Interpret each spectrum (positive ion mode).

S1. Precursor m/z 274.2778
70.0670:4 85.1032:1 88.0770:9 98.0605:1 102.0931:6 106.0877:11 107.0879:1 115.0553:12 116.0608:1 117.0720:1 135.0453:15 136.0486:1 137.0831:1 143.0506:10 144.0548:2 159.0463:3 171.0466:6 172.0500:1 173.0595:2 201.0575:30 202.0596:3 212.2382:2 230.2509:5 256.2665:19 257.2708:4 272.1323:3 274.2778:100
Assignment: Losses from the precursor: H2O to 256.2665. Small ions: 106.0877 C4H12NO2+, 88.0770 C4H10NO+. Formula: undetermined. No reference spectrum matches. Elutes at 315 s.

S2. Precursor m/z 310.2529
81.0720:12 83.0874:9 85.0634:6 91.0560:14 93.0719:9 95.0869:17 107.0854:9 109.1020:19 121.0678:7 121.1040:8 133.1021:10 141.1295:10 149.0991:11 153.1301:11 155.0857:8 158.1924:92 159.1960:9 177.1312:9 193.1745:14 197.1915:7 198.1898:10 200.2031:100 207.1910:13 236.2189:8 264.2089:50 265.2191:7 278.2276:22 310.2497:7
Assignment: Losses from the precursor: CH4O to 278.2276, C2H6O to 264.2089. Small ions: 155.0857 C12H11+, 133.1021 C10H13+, 109.1020 C8H13+, 95.0869 C7H11+. Formula: undetermined. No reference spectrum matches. Elutes at 327 s.

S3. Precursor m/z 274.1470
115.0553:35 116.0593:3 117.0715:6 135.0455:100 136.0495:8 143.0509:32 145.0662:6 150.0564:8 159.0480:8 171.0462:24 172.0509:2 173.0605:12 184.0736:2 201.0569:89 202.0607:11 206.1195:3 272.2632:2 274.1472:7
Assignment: Tentative formulas, best first: C13H24NO3S+, score 0.51. Top candidate: [M+H]+ of C13H23NO3S. Assuming C13H24NO3S+: fragment formulas: 201.0569 C9H13O3S+, 171.0462 C8H11O2S+, 159.0480 C7H11O2S+, 150.0564 C8H8NO2+, 145.0662 C10H9O+, 135.0455 C8H7O2+, 117.0715 C9H9+, 115.0553 C9H7+. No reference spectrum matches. Elutes at 328 s.

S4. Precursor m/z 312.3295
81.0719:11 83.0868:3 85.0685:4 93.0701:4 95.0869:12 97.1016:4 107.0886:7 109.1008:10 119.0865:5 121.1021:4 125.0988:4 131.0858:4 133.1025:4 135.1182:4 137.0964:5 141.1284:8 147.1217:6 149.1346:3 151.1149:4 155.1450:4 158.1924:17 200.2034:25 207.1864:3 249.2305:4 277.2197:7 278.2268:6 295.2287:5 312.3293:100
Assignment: Small ions: 97.1016 C7H13+, 95.0869 C7H11+, 93.0701 C7H9+, 83.0868 C6H11+. Formula: undetermined. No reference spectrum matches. Elutes at 329 s.

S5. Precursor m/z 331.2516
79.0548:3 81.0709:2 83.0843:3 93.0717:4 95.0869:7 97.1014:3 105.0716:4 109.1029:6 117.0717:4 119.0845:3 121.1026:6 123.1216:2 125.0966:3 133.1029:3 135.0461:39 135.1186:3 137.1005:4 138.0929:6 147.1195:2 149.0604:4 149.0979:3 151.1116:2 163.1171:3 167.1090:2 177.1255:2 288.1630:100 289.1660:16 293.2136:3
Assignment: Best ion formula, uncertain: C18H35O5+. A better scan would help confirm this. Much of the strong signal is not assigned to this ion. Elutes at 332 s.

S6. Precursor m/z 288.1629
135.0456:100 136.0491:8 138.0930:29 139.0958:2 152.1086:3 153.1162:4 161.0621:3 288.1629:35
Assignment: Tentative formulas, best first: C14H26NO3S+, score 0.63. Top candidate: [M+H]+ of C14H25NO3S. Assuming C14H26NO3S+: peaks explained: 138.0930 C8H12NO+, 135.0456 C8H7O2+. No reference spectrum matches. Elutes at 333 s.

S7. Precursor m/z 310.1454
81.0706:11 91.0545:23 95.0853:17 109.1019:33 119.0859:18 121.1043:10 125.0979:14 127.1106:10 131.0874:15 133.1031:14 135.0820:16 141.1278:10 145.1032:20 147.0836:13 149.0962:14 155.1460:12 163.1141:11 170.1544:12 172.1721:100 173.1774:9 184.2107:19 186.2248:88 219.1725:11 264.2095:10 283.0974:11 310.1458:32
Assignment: Small ions: 119.0859 C9H11+, 109.1019 C8H13+, 91.0545 C7H7+, 81.0706 C6H9+. Possible markers: 91.0545 (benzyl or tropylium). Formula: undetermined. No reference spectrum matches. Elutes at 335 s.

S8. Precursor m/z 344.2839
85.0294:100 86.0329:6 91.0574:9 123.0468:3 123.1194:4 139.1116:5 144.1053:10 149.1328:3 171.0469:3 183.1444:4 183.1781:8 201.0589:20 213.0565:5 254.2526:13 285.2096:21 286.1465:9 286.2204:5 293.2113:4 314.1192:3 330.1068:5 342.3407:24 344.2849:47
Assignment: Losses from the precursor: C3H9N to 285.2096. Small ions: 85.0294 C4H5O2+. Formula: undetermined. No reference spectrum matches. Elutes at 337 s.

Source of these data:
Source given for the study: food metagenome
Mass spectrometer: maXis
Preparation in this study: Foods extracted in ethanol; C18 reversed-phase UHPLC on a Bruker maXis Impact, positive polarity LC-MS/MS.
Study design: Untargeted LC-MS/MS metabolomics of simple and complex foods extracted in ethanol, part of a global food survey (plate 1). Samples were run at different dilutions alongside solvent blanks and standard mixes.
Sample metadata: dose: 1x dilution; method: C18 RP-UHPLC, positive mode, maXis Impact; material: food; extract: ethanol
Dataset: FOOD Project - Plate 1
